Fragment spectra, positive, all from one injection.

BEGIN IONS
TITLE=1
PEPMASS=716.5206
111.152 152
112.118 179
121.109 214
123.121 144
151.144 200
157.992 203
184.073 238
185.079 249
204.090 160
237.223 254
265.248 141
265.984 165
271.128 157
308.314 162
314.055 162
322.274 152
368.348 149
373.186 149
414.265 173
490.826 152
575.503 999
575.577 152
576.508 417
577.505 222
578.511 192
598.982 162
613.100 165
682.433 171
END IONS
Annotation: Mass differences fit C2H8NO4P to 575.503. Fragment formulas: 578.511 C36H68NO4+, 575.503 C37H67O4+. Tentative composition C39H75NO8P+. Eluted at 417 s.

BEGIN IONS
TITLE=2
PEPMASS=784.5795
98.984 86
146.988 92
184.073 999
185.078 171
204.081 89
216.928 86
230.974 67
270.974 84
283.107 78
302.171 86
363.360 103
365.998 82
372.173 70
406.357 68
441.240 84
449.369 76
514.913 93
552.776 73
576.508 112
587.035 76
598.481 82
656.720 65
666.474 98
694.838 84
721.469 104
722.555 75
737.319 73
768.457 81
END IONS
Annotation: Peaks explained: 576.508 C33H71NO4P+, 363.360 C25H47O+, 204.081 C15H10N+. Likely formula C44H82NO8P ([M+H]+, ion C44H83NO8P+). Class: Glycerophospholipids. Eluted at 444 s.

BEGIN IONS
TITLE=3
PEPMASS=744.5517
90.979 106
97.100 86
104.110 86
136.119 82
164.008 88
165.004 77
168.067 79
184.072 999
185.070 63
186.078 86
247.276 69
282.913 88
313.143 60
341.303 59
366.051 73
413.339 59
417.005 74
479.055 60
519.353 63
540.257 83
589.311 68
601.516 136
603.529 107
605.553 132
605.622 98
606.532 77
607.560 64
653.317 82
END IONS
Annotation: Mass differences fit C2H8NO4P to 603.529. Main product ions: 605.553 C39H73O4+, 601.516 C39H69O4+, 97.100 C7H13+. Tentative composition C41H79NO8P+. Eluted at 529 s.

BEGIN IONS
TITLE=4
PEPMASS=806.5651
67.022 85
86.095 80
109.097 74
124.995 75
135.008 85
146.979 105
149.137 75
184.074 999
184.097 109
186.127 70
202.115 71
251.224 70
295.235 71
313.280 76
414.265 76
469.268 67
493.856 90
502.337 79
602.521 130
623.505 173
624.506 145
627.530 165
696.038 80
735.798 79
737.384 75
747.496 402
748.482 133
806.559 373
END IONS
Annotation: Likely formula C46H80NO8P ([M+H]+, ion C46H81NO8P+). Class: Glycerophospholipids. Eluted at 536 s.

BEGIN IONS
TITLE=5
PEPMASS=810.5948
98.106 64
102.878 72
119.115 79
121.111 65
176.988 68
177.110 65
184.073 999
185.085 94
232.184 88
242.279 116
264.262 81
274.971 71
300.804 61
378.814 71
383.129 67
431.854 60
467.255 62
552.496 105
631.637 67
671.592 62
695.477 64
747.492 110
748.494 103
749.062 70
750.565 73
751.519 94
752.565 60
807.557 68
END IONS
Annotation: Assigned ions: 751.519 C43H76O8P+, 631.637 C43H83O2+, 552.496 C34H66NO4+, 467.255 C25H40O6P+. A weak lead: PC 38:4, C46H84NO8P, [M+H]+. Eluted at 553 s.

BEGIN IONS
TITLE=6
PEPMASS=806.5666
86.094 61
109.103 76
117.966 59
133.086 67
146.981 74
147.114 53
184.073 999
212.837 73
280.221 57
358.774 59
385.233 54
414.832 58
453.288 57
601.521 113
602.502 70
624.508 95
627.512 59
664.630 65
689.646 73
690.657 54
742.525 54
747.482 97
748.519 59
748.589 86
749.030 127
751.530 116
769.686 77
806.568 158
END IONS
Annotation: Probably PC 38:6, C46H80NO8P, as [M+H]+. Eluted at 558 s.

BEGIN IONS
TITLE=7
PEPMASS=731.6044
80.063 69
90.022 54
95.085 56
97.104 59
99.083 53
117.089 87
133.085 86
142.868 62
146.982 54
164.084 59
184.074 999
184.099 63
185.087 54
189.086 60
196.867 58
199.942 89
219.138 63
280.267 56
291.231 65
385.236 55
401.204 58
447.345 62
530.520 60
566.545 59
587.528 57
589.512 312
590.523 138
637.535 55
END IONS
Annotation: Main product ions: 590.523 C34H73NO4P+, 291.231 C19H31O2+. Tentative composition C41H84N2O6P+. Eluted at 567 s.

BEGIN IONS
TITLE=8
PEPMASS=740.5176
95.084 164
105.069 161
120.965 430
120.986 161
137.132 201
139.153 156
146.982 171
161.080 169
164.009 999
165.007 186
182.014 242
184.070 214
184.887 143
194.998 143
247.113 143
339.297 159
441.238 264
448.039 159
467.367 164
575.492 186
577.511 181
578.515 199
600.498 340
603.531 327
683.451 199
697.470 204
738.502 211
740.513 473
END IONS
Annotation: Tentative composition C41H75NO8P+. A better scan would help confirm this. Eluted at 577 s.

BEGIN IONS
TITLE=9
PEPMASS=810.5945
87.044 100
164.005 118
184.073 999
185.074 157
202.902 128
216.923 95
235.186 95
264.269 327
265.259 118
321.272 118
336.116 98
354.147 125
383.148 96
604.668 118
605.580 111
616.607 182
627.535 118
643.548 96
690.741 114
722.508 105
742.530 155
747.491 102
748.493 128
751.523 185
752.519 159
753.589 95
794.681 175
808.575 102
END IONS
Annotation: Mass differences fit C3H9N to 751.523, C5H8 to 742.530. A weak lead: PC 38:4, C46H84NO8P, [M+H]+. A better scan would help confirm this. Eluted at 592 s.

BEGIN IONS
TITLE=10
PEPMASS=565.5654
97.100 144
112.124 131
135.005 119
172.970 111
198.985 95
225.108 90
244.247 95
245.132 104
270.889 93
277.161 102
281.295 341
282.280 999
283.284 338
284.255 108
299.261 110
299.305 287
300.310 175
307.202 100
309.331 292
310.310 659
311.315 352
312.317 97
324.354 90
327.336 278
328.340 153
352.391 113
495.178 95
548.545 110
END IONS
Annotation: Assigned ions: 327.336 C20H43N2O+, 310.310 C20H40NO+, 299.305 C18H39N2O+, 282.280 C18H36NO+, 281.295 C18H37N2+, 97.100 C7H13+. Tentative composition C36H73N2O2+. Eluted at 604 s.
Candidates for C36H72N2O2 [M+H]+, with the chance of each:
N-[2-(hexadecanoylamino)ethyl]octadecanamide, CCCCCCCCCCCCCCCCCC(=O)NCCNC(=O)CCCCCCCCCCCCCCC (29%)
N-[4-(hexadecanoylamino)butyl]hexadecanamide, CCCCCCCCCCCCCCCC(=O)NCCCCNC(=O)CCCCCCCCCCCCCCC (6%)
other (65%)

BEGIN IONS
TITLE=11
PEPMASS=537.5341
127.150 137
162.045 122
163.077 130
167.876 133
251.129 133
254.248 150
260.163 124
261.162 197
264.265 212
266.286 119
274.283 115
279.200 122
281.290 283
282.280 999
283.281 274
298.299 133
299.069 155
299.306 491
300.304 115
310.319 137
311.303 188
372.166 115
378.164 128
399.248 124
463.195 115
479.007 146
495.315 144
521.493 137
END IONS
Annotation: Tentative composition C34H69N2O2+. This spectrum alone may not be enough to confirm it. Much of the strong signal is not assigned to this ion. Eluted at 606 s.

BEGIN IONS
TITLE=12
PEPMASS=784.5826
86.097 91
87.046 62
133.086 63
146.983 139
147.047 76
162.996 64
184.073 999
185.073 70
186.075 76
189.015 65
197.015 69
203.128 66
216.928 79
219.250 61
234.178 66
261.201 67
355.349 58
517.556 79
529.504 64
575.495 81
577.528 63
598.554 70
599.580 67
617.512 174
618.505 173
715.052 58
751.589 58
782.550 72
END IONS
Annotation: Fragment formulas: 618.505 C38H68NO5+, 617.512 C39H69O5+, 146.983 C4H4O4P+, 86.097 C5H12N+. Probably PC 36:3, C44H82NO8P, as [M+H]+. Eluted at 608 s.

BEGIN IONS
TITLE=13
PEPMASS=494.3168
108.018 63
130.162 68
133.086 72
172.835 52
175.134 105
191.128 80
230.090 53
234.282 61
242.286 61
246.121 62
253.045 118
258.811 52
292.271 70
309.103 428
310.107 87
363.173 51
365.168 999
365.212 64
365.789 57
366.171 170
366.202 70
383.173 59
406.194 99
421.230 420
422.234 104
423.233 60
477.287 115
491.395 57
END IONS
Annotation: Mass differences fit NH3 to 477.287. Fragments with one fitting formula: 108.018 C4H2N3O+. No formula scored well. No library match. Eluted at 621 s.

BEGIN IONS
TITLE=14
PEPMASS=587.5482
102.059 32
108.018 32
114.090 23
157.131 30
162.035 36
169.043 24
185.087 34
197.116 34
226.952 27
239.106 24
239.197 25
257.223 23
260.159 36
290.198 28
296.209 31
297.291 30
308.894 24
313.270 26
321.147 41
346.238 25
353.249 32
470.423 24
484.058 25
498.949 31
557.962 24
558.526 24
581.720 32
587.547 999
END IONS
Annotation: Composition C36H72N2NaO2+; not identified further. This ion alone may not settle the call. Eluted at 623 s.

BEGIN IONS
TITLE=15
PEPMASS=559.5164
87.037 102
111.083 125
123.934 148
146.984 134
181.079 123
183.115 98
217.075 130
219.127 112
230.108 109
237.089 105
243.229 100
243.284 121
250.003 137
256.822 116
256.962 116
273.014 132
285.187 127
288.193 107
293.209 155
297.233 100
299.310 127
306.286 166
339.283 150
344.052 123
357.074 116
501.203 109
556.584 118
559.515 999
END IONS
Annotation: Composition C34H68N2NaO2+; not identified further. This ion alone may not settle the call. Eluted at 624 s.

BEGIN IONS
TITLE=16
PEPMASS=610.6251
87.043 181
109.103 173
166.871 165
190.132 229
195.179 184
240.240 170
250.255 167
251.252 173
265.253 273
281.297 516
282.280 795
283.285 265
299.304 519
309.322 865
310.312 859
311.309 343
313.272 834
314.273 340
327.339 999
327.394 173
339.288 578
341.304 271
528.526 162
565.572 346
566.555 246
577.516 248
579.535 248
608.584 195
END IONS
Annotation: Fragments with one fitting formula: 87.043 C4H7O2+. No formula scored well. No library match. Eluted at 625 s.

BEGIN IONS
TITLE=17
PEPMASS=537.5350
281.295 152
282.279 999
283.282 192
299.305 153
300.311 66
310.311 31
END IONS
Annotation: Fragment formulas: 299.305 C18H39N2O+, 282.279 C18H36NO+. [M+H]+ of C34H68N2O2; a weak lead is N-[2-(hexadecanoylamino)ethyl]hexadecanamide, CCCCCCCCCCCCCCCC(=O)NCCNC(=O)CCCCCCCCCCCCCCC or something close to it. Eluted at 629 s.
Candidates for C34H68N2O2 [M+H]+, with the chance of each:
N-[2-(hexadecanoylamino)ethyl]hexadecanamide, CCCCCCCCCCCCCCCC(=O)NCCNC(=O)CCCCCCCCCCCCCCC (68%)
other (32%)

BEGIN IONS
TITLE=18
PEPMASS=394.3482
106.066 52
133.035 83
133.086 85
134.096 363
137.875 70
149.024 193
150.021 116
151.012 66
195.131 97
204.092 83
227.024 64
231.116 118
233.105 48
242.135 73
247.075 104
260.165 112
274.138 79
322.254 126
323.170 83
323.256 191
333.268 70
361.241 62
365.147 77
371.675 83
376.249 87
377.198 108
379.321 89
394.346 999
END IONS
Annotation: Composition C28H44N+; not identified further. A better scan would help confirm this. Eluted at 634 s.

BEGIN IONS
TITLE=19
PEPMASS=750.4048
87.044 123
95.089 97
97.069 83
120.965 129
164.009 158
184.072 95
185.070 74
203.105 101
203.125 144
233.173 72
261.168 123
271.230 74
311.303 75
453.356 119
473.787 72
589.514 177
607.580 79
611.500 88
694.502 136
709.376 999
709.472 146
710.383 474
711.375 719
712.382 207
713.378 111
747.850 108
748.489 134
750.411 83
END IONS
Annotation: Fragments with one fitting formula: 87.044 C4H7O2+. No formula scored well. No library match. Eluted at 646 s.

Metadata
Mass spectrometer: maXis
Sample metadata: run type: blank
Project: 3D WinCF Tubes
